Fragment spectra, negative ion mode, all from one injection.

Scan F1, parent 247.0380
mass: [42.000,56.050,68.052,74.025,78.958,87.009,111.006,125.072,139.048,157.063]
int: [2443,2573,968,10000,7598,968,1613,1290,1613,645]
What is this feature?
Ion C8H11N2O5S-, likely [M-H]- of C8H12N2O5S; structure open. Class: Carboxylic acids and derivatives. This scan alone may not settle the call. RT 461 s.
Assigned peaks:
- 157.063 C6H9N2O3- loss of C2H2O2S
- 125.072 C6H9N2O- loss of C2H2O4S
- 87.009 C3H3O3- loss of C5H8N2O2S
- 74.025 C2H4NO2- loss of C6H7NO3S
- 68.052 C4H6N- loss of C4H5NO5S
- 56.050 C3H6N- loss of C5H5NO5S
- 42.000 CNO-

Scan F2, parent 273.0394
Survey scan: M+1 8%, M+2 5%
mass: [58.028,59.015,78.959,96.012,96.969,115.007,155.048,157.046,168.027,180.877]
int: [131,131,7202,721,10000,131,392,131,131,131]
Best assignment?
Reads as inorganic or metal-containing ion. RT 461 s.

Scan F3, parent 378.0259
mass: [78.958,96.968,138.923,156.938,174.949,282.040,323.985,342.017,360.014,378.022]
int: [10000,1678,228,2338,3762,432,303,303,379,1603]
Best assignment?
Reads as inorganic or metal-containing ion. RT 460 s.

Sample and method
Sample origin: Homo sapiens
Instrument: ABI Sciex 6600 TripleTOF
This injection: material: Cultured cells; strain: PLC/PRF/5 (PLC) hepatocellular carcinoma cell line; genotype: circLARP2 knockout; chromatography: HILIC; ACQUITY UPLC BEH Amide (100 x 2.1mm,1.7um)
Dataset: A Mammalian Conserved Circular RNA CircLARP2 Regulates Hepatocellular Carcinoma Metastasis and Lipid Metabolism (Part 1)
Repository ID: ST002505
